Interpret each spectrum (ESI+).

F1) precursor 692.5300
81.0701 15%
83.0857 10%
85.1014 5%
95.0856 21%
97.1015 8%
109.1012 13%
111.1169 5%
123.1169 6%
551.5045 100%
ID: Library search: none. Ranked ion formulas (unconfirmed): C37H74NO10+ 0.36. Small ions: 123.1169 C9H15+, 111.1169 C8H15+, 109.1012 C8H13+, 97.1015 C7H13+, 95.0856 C7H11+, 85.1014 C6H13+, 83.0857 C6H11+, 81.0701 C6H9+. Observed at 5.9 min.

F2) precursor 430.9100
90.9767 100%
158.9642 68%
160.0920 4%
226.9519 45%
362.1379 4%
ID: Reads as inorganic or metal-containing ion. (p = 0.80). Observed at 6.4 min.

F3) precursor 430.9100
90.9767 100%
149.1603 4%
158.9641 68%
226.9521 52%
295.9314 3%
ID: Reads as inorganic or metal-containing ion. (p = 0.80). Observed at 6.3 min.

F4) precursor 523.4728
81.0701 34% = C6H9+
83.0856 24% = C6H11+
95.0857 61% = C7H11+
97.1013 12% = C7H13+
109.1012 39% = C8H13+
123.1168 27% = C9H15+
137.1324 8% = C10H17+
248.1511 5%
269.8702 6%
273.9900 6%
279.7924 9%
326.8732 6%
389.0728 7%
523.4728 100% = C33H63O4+ precursor
ID: Tentative composition C33H63O4+. (p = 0.66). Observed at 6.6 min.

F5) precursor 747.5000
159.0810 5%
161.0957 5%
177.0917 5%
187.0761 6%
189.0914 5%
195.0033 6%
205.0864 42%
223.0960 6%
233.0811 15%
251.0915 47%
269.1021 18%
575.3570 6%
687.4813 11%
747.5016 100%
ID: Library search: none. No formula scored well. Precursor loses C2H4O2 to 687.4813. Observed at 6.5 min.

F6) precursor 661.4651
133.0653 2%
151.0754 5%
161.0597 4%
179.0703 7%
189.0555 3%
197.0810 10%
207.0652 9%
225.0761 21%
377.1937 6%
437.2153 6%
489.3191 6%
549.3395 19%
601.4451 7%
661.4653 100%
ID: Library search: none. Ranked ion formulas (unconfirmed): C37H66NaO8+ 0.56. If right, neutral C37H66O8, [M+Na]+. If C37H66NaO8+: peaks explained: 549.3395 C29H50NaO8+, 489.3191 C27H46NaO6+, 437.2153 C21H34NaO8+, 377.1937 C19H30NaO6+, 225.0761 C11H13O5+, 207.0652 C11H11O4+, 197.0810 C10H13O4+, 189.0555 C11H9O3+, 179.0703 C10H11O3+, 161.0597 C10H9O2+, 151.0754 C9H11O2+, 133.0653 C9H9O+. Precursor loses C2H4O2 to 601.4451. Observed at 6.6 min.

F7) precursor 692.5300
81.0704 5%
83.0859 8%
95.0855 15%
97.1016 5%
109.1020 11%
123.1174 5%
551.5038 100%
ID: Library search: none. Ranked ion formulas (unconfirmed): C37H74NO10+ 0.28. Small ions: 123.1174 C9H15+, 109.1020 C8H13+, 95.0855 C7H11+, 83.0859 C6H11+. Observed at 6.4 min.

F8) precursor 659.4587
223.1441 17% = C12H19N2O2+
251.1401 7%
269.1493 24% = C13H21N2O4+
335.1998 7%
335.2710 8%
353.2074 17%
357.2535 7%
381.2775 7%
443.3265 4%
465.3327 17%
487.3184 4%
577.4606 12% = C34H61N2O5+ loss of C2H3NaO2
599.4412 42% = C34H60N2NaO5+ loss of C2H4O2
659.4598 100% = C36H64N2NaO7+ precursor
ID: Ion C36H64N2NaO7+, likely [M+Na]+ of C36H64N2O7; structure open. (p = 0.87). Observed at 5.9 min.

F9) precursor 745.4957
195.0031 100% = C3H9NaO6P+
305.1509 4%
551.5029 11%
611.9001 3%
745.5006 29% = C38H75NaO10P+ precursor
ID: Tentative composition C38H75NaO10P+. A better scan would help confirm this. (p = 0.54). Observed at 6.1 min.

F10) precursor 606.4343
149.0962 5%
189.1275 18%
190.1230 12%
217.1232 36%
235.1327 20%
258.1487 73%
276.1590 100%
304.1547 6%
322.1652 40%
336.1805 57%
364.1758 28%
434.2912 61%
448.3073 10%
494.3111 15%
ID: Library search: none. Ranked ion formulas (unconfirmed): C35H60NO7+ 0.25. Observed at 6.0 min.

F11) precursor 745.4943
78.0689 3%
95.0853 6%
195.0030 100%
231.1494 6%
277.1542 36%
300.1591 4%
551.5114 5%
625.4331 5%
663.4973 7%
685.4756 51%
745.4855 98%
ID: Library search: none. No formula scored well. Precursor loses C2H4O2 to 685.4756. Small ions: 95.0853 C7H11+. Observed at 5.9 min.

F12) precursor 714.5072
81.0700 9% = C6H9+
83.0856 8% = C6H11+
95.0856 24% = C7H11+
97.1016 6% = C7H13+
109.1014 7% = C8H13+
120.9661 100%
154.9391 5%
164.0087 94% = C2H8NNaO4P+
213.0085 5%
359.7109 5%
551.5062 23% = C35H67O4+ loss of C2H7NNaO4P
573.4832 26% = C35H66NaO4+ loss of C2H8NO4P
671.4626 19% = C35H69NaO8P+ loss of C2H5N
714.5010 25% = C37H74NNaO8P+ precursor
ID: The ion is C37H74NNaO8P+. (p = 0.98). Observed at 5.9 min.

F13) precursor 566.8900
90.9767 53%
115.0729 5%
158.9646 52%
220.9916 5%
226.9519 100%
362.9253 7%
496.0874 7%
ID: Reads as inorganic or metal-containing ion. (p = 0.80). Observed at 6.6 min.

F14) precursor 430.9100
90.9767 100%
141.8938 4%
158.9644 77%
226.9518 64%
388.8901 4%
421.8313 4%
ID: Reads as inorganic or metal-containing ion. (p = 0.80). Observed at 6.6 min.

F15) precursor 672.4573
81.0702 8% = C6H9+
95.0853 4% = C7H11+
97.1015 6% = C7H13+
120.9662 76%
164.0085 100% = C2H8NNaO4P+
486.6572 4%
509.4544 31% = C30H62NaO4+ loss of C4H6NO4P
531.4391 40% = C32H60NaO4+ loss of C2H8NO4P
585.1401 5%
594.1519 4%
611.8094 4%
629.4166 19% = C32H63NaO8P+ loss of C2H5N
648.6384 4%
672.4542 46% = C34H68NNaO8P+ precursor
ID: Likely the lipid PE 29:0 (C34H68NO8P, [M+Na]+). A better scan would help confirm this. (p = 0.88). Observed at 6.2 min.

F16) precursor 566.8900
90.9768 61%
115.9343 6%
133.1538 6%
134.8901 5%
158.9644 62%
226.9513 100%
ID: Reads as inorganic or metal-containing ion. (p = 0.80). Observed at 6.5 min.

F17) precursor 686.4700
81.0701 13% = C6H9+
83.0854 3%
95.0857 17% = C7H11+
97.1009 3%
109.1011 9% = C8H13+
120.9661 100%
123.1173 3%
145.9982 5% = C2H6NNaO3P+
164.0084 91% = C2H8NNaO4P+
523.4749 24% = C33H63O4+ loss of C2H7NNaO4P
545.4551 34% = C33H62NaO4+ loss of C2H8NO4P
643.4308 20% = C33H65NaO8P+ loss of C2H5N
686.4688 33% = C35H70NNaO8P+ precursor
ID: The ion is C35H70NNaO8P+. (p = 0.97). Observed at 6.4 min.

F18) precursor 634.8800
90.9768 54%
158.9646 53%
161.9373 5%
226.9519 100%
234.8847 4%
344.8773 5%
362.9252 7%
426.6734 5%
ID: Reads as inorganic or metal-containing ion. (p = 0.80). Observed at 6.6 min.

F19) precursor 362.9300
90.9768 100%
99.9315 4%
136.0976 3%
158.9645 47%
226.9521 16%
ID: Likely salt cluster ion: C2H9O10SNa6+. (p = 0.97). Observed at 6.3 min.

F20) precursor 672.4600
81.0700 5% = C6H9+
95.0857 7% = C7H11+
109.1016 7% = C8H13+
120.9661 100%
145.9979 5% = C2H6NNaO3P+
164.0085 93% = C2H8NNaO4P+
258.0200 5%
387.1929 5% = C17H33NaO6P+
509.4576 39%
531.4371 33% = C32H60NaO4+ loss of C2H8NO4P
569.4218 5%
597.7357 5%
629.4172 18% = C32H63NaO8P+ loss of C2H5N
672.4605 9% = C34H68NNaO8P+ precursor
ID: The ion is C34H68NNaO8P+. Likely class: Glycerophospholipids. (p = 1.00). Observed at 6.3 min.

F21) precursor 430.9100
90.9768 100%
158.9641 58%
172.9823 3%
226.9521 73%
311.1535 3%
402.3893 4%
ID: Reads as inorganic or metal-containing ion. (p = 0.80). Observed at 6.6 min.

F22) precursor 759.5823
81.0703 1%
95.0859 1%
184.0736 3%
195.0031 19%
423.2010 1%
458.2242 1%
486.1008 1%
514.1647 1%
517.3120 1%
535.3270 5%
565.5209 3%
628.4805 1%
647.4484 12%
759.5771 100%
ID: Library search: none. No formula scored well. Small ions: 95.0859 C7H11+, 81.0703 C6H9+. Observed at 6.0 min.

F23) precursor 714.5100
81.0700 6% = C6H9+
83.0859 6% = C6H11+
95.0856 18% = C7H11+
97.1016 7% = C7H13+
109.1013 5% = C8H13+
120.9661 100%
148.9035 4%
164.0085 88% = C2H8NNaO4P+
194.8396 3%
258.7212 3%
305.1415 3%
551.5024 30%
573.4860 32% = C35H66NaO4+ loss of C2H8NO4P
671.4612 22% = C35H69NaO8P+ loss of C2H5N
ID: The ion is C37H74NNaO8P+. Likely class: Glycerophospholipids. (p = 0.98). Observed at 6.3 min.

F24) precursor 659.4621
139.1228 4% = C8H15N2+
223.1444 32% = C12H19N2O2+
251.1397 4%
269.1496 23% = C13H21N2O4+
333.1428 4% = C15H22N2NaO5+
335.2692 5%
353.2068 7%
381.2764 9%
443.3260 6%
465.3335 8%
487.3166 7% = C26H44N2NaO5+ loss of C10H20O2
577.4587 8%
599.4401 38% = C34H60N2NaO5+ loss of C2H4O2
659.4614 100% = C36H64N2NaO7+ precursor
ID: Tentative composition C36H64N2NaO7+. (p = 0.59). Observed at 6.0 min.

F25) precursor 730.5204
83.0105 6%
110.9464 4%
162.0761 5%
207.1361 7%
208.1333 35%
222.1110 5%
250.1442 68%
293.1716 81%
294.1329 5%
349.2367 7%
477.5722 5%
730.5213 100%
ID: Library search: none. Ranked ion formulas (unconfirmed): C41H73NNaO8+ 0.11. Observed at 6.5 min.

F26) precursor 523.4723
81.0703 50% = C6H9+
83.0855 13% = C6H11+
85.1014 10% = C6H13+
95.0855 57% = C7H11+
97.1012 13% = C7H13+
109.1015 35% = C8H13+
111.1171 7% = C8H15+
223.8476 6%
226.7596 6%
226.9785 6%
268.2627 8%
274.7015 7%
276.2153 6%
523.4727 100% = C33H63O4+ precursor
ID: Tentative composition C33H63O4+. (p = 0.66). Observed at 6.3 min.

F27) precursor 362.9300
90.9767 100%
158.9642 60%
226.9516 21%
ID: Likely salt cluster ion: C2H9O10SNa6+. (p = 0.97). Observed at 6.5 min.

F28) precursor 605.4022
179.0718 5%
207.0651 11% = C11H11O4+
225.0763 41% = C11H13O5+
231.0167 4%
433.2589 10% = C23H38NaO6+ loss of C10H20O2
545.3770 8%
605.4015 100% = C33H58NaO8+ precursor
ID: Tentative composition C33H58NaO8+. (p = 0.67). Observed at 6.2 min.

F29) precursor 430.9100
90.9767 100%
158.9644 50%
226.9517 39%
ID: Reads as inorganic or metal-containing ion. (p = 0.80). Observed at 6.5 min.

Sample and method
Sample origin: Bacillus subtilis
Mass spectrometer: Q Exactive
Preparation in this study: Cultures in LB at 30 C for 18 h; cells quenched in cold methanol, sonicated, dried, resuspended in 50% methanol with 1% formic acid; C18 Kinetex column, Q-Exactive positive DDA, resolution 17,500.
Medium: LB
Project: Bacilus subtilis fungus interaction II
Accession: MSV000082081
